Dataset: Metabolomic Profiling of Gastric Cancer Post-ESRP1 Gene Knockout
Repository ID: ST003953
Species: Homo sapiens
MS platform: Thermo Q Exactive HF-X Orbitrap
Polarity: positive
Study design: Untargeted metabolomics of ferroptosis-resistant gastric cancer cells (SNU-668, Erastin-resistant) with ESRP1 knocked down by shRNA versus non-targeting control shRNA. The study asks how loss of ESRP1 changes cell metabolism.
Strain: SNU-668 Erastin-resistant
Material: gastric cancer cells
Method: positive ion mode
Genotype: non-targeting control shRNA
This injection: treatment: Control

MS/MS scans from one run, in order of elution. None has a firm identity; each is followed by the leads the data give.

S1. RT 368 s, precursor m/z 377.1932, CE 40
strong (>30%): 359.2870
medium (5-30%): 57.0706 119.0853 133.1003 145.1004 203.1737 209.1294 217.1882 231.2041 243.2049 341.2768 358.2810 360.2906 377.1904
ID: Composition C16H34KO7+; not identified further. Another ion of the same compound would help confirm this. Some main peaks are unassigned, so the spectrum may be mixed. The spectrum may be mixed.

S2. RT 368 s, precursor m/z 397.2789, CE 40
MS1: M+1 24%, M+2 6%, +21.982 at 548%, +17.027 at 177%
strong (>30%): 85.0288 [C4H5O2+] 89.0601 [C4H9O2+]
medium (5-30%): 59.0497 [C3H7O+] 60.0813 119.0855 [C9H11+] 147.1012 [C7H15O3+] 339.2498
weak (<5%): 57.0340 [C3H5O+] 69.0703 81.0700 87.0446 144.1006 205.1441 [C10H21O4+ (C9H20O4 lost)] 303.0617
ID: Tentative composition C19H41O8+. Estimated probability 0.76.
Chance of each structure for C19H40O8 [M+H]+: 0.07 CC(CO)OCC(C)OCC(C)OCC(C)OCC(C)OCCOCCO (in silico) | 0.05 COCC(O)COC(C)COC(C)COC(C)COC(C)COC(C)CO | 0.88 other

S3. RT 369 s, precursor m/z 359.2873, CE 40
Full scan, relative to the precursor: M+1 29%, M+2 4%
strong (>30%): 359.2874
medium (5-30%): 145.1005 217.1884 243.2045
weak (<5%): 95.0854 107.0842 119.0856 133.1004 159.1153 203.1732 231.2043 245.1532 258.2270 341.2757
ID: Small ions: 119.0856 C9H11+, 95.0854 C7H11+. No formula scored well. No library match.

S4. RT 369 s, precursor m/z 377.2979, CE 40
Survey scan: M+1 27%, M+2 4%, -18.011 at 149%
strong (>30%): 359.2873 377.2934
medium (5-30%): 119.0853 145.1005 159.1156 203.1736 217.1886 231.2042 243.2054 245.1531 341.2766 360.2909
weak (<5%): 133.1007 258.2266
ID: Precursor loses H2O to 359.2873. Small ions: 119.0853 C9H11+. No formula scored well. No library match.

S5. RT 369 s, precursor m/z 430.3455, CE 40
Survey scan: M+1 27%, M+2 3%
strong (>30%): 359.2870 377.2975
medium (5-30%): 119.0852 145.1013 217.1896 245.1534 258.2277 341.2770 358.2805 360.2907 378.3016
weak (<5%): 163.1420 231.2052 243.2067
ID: Small ions: 145.1013 C11H13+, 119.0852 C9H11+. No formula scored well. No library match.

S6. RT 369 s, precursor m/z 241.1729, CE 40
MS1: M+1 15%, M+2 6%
strong (>30%): 100.1123 [C6H14N+ (C7H11NS lost)] 241.1740 [C13H25N2S+ precursor]
medium (5-30%): 55.0546 [C4H7+ (C9H18N2S lost)] 58.0656 [C3H8N+ (C10H17NS lost)] 77.0173 83.0858 [C6H11+ (C7H14N2S lost)] 102.1279 [C6H16N+ (C7H9NS lost)] 159.0953 [C7H15N2S+ (C6H10 lost)]
weak (<5%): 57.0705 [C4H9+ (C9H16N2S lost)] 59.9909 [CH2NS+ (C12H23N lost)] 69.0707 [C5H9+ (C8H16N2S lost)] 91.0551 [C7H7+ (C6H18N2S lost)] 142.0677 [C7H12NS+ (C6H13N lost)] 212.7899
ID: Likely N,N'-Dicyclohexylthiourea, S=C(NC1CCCCC1)NC1CCCCC1 (C13H24N2S, [M+H]+). Estimated probability 0.88.
Chance of each structure for C13H24N2S [M+H]+: 0.88 N,N'-Dicyclohexylthiourea, S=C(NC1CCCCC1)NC1CCCCC1 | 0.12 other

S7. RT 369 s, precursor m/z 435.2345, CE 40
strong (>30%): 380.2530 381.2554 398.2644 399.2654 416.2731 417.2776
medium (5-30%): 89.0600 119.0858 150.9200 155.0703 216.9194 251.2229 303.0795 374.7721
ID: Tentative composition C19H40KO8+. Another ion of the same compound would help confirm this. The spectrum may be mixed.

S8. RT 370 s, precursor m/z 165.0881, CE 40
strong (>30%): 165.0883 [C6H9N6+ precursor]
medium (5-30%): 68.0247 69.0451 [C3H5N2+ (C3H4N4 lost)] 82.0403 [C3H4N3+ (C3H5N3 lost)] 98.0714 [C4H8N3+ (C2HN3 lost)] 111.0667 [C4H7N4+ (C2H2N2 lost)] 120.0808 123.0665 [C5H7N4+ (CH2N2 lost)] 136.0615 [C5H6N5+ (CH3N lost)] 138.0769 [C5H8N5+ (HCN lost)]
weak (<5%): 56.0502 [C3H6N+ (C3H3N5 lost)] 57.0452 [C2H5N2+ (C4H4N4 lost)] 72.0559 94.0408 [C4H4N3+ (C2H5N3 lost)]
ID: Tentative composition C6H9N6+. The call may need more than this one scan. Estimated probability 0.83.

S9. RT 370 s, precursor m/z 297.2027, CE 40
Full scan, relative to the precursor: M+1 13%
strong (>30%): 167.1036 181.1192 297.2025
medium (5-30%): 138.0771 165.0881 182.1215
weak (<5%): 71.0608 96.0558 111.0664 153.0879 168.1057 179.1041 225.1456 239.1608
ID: Small ions: 138.0771 C5H8N5+. Tentative formulas, best first: C13H25N6O2+, score 0.40. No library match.

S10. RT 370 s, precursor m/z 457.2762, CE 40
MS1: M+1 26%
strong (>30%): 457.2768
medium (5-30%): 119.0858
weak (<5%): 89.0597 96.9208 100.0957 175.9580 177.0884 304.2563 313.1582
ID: Small ions: 119.0858 C9H11+, 89.0597 C4H9O2+. Commonly read as 89.0597 (polyethylene glycol unit), though other structures fit. No formula scored well. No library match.

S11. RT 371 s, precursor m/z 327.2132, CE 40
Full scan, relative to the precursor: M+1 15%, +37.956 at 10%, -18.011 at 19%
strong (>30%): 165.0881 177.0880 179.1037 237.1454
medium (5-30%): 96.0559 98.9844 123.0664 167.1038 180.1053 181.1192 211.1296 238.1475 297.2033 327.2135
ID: Precursor loses CH2O to 297.2033. Small ions: 123.0664 C5H7N4+, 96.0559 C4H6N3+. Tentative formulas, best first: C14H27N6O3+, score 0.43. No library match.

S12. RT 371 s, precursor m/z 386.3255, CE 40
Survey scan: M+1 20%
strong (>30%): 105.0700 [C8H9+]
medium (5-30%): 85.0287 [C4H5O2+]
weak (<5%): 60.0815 79.0546
ID: Tentative composition C22H44NO4+. The call may need more than this one scan. Estimated probability 0.58.

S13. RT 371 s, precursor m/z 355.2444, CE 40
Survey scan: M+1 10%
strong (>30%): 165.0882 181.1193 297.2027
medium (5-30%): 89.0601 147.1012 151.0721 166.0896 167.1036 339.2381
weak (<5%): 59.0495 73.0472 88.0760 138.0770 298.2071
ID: Small ions: 147.1012 C7H15O3+, 89.0601 C4H9O2+. Commonly read as 89.0601 (polyethylene glycol unit), though other structures fit. No formula scored well. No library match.

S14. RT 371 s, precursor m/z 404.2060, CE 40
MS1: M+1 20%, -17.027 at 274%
strong (>30%): 85.0287 [C4H5O2+]
medium (5-30%): 86.0321 105.0700 [C8H9+]
weak (<5%): 57.0340 57.0703 121.0648 147.1201 341.2675
ID: Tentative composition C22H30NO6+. Estimated probability 0.56.
Chance of each structure for C22H26O6 [M+NH4]+: 0.30 Tofogliflozin, CCc1ccc(Cc2ccc3c(c2)C2(OC3)OC(CO)C(O)C(O)C2O)cc1 | 0.03 Cc1ccc(C2OC3COC(c4ccc(C)cc4)OC3C(C(O)CO)O2)cc1 | 0.67 other

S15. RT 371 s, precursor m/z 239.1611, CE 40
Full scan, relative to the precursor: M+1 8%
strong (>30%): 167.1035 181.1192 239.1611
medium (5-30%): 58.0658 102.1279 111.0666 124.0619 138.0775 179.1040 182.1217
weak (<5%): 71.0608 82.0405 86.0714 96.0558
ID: Small ions: 138.0775 C5H8N5+, 111.0666 C4H7N4+, 102.1279 C6H16N+. No formula scored well. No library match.

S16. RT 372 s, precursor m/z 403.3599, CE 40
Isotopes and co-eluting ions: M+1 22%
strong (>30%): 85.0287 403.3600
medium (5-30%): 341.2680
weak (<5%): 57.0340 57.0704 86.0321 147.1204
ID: Small ions: 85.0287 C4H5O2+. Tentative formulas, best first: C24H51O2S+, score 0.12. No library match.

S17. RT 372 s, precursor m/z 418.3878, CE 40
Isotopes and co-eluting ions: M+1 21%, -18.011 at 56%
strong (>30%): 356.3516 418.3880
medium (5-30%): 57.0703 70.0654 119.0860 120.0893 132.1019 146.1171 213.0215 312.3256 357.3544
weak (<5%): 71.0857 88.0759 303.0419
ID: Tentative formulas, best first: C24H52NO4+, score 0.83. Under C24H52NO4+: main product ions: 356.3516 C22H46NO2+, 312.3256 C20H42NO+, 119.0860 C9H11+, 71.0857 C5H11+, 57.0703 C4H9+. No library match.

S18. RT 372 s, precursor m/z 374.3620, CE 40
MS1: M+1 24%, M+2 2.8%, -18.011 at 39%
strong (>30%): 312.3252 [C20H42NO+ (C2H6O2 lost)] 374.3619 [C22H48NO3+ precursor]
medium (5-30%): 57.0704 [C4H9+] 70.0656 [C4H8N+] 88.0760 [C4H10NO+] 102.0916 [C5H12NO+] 313.3290
weak (<5%): 58.0652 71.0859 [C5H11+] 85.1006 132.1008 356.3522 [C22H46NO2+ (H2O lost)]
ID: [M+H]+ of C22H47NO3; a weak lead is 2-[hexadecyl-[2-(2-hydroxyethoxy)ethyl]amino]ethanol, CCCCCCCCCCCCCCCCN(CCO)CCOCCO or something close to it. Estimated probability 0.62.
Chance of each structure for C22H47NO3 [M+H]+: 0.62 2-[hexadecyl-[2-(2-hydroxyethoxy)ethyl]amino]ethanol, CCCCCCCCCCCCCCCCN(CCO)CCOCCO | 0.38 other

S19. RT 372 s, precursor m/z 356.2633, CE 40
strong (>30%): 55.0548 [C4H7+] 69.0703 [C5H9+] 70.0655 88.0760 89.0600 [C4H9O2+] 106.0865 147.1011 [C7H15O3+] 338.3407
medium (5-30%): 59.0496 [C3H7O+] 83.0856 [C6H11+] 102.0916 165.0884 181.1191 339.2369 [C16H35O7+ (NH3 lost)]
ID: Tentative composition C16H38NO7+. Estimated probability 0.53. The spectrum may be mixed.

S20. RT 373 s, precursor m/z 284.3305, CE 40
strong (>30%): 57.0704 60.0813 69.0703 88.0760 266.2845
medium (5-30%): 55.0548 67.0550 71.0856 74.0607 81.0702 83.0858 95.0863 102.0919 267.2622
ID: Small ions: 83.0858 C6H11+, 81.0702 C6H9+, 71.0856 C5H11+, 69.0703 C5H9+, 60.0813 C3H10N+, 57.0704 C4H9+. No formula scored well. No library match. The spectrum may be mixed.

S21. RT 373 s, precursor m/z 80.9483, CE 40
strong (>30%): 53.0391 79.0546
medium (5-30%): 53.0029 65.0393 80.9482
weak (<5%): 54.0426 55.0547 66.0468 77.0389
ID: No formula scored well. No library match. The spectrum may be mixed.

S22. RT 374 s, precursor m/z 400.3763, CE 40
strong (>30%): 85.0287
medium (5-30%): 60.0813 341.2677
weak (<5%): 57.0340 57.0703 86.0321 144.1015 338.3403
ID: Small ions: 85.0287 C4H5O2+, 60.0813 C3H10N+. Commonly read as 85.0287 (the acylcarnitine marker), though other structures fit. No formula scored well. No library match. The spectrum may be mixed.

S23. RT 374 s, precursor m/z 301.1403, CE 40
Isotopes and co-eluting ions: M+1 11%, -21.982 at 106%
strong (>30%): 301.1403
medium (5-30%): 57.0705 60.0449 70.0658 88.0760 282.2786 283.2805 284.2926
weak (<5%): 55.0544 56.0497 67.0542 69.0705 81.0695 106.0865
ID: Small ions: 106.0865 C4H12NO2+, 88.0760 C4H10NO+, 81.0695 C6H9+, 69.0705 C5H9+, 67.0542 C5H7+, 60.0449 C2H6NO+, 56.0497 C3H6N+, 55.0544 C4H7+. No formula scored well. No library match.

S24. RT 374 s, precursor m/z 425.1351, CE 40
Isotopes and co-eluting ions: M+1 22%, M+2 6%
strong (>30%): 85.0287 [C4H5O2+]
medium (5-30%): 60.0813
weak (<5%): 57.0340 69.0703 95.0858 144.1018 367.2834
ID: Tentatively Cc1ccc(C2OC3COC(c4ccc(C)cc4)OC3C(C(O)CO)O2)cc1 (C22H26O6, [M+K]+). Another ion of the same compound would help confirm this. Estimated probability 0.53.

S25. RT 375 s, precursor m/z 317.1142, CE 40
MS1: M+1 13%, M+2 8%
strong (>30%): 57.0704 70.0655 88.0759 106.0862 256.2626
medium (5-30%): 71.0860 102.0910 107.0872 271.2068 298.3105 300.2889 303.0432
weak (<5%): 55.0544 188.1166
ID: Small ions: 106.0862 C4H12NO2+, 102.0910 C5H12NO+, 88.0759 C4H10NO+, 71.0860 C5H11+, 70.0655 C4H8N+, 57.0704 C4H9+. Commonly read as 70.0655 (proline immonium), though other structures fit. No formula scored well. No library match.

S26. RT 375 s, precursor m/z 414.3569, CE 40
strong (>30%): 119.0855 [C9H11+]
medium (5-30%): 85.0287 [C4H5O2+] 89.0600 91.0545 [C7H7+] 414.3565 [C24H48NO4+ precursor]
weak (<5%): 147.1012
ID: Tentative composition C24H48NO4+. Estimated probability 0.75. The spectrum may be mixed.

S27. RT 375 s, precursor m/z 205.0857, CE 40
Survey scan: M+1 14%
strong (>30%): 149.0231 [C8H5O3+ (C4H8 lost)]
medium (5-30%): 57.0704 [C4H9+ (C8H4O3 lost)] 121.0276 [C7H5O2+ (C5H8O lost)] 150.0264
weak (<5%): 65.0391 118.0862
ID: Likely Monobutyl phthalate, CCCCOC(=O)c1ccccc1C(=O)O (C12H14O4, [M+H-H2O]+). Estimated probability 0.82.
Chance of each structure for C12H14O4 [M+H-H2O]+: 0.82 Monobutyl phthalate, CCCCOC(=O)c1ccccc1C(=O)O | 0.18 other

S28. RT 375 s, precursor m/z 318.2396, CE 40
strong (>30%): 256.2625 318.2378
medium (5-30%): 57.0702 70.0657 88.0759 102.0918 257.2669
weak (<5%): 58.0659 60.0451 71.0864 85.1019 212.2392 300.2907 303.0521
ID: Small ions: 102.0918 C5H12NO+, 88.0759 C4H10NO+, 70.0657 C4H8N+, 57.0702 C4H9+. Commonly read as 70.0657 (proline immonium), though other structures fit. No formula scored well. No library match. The spectrum may be mixed.

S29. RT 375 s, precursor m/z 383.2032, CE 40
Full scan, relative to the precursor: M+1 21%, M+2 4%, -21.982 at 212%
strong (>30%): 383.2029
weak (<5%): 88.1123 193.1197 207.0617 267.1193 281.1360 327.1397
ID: Composition C18H32NaO7+; not identified further.
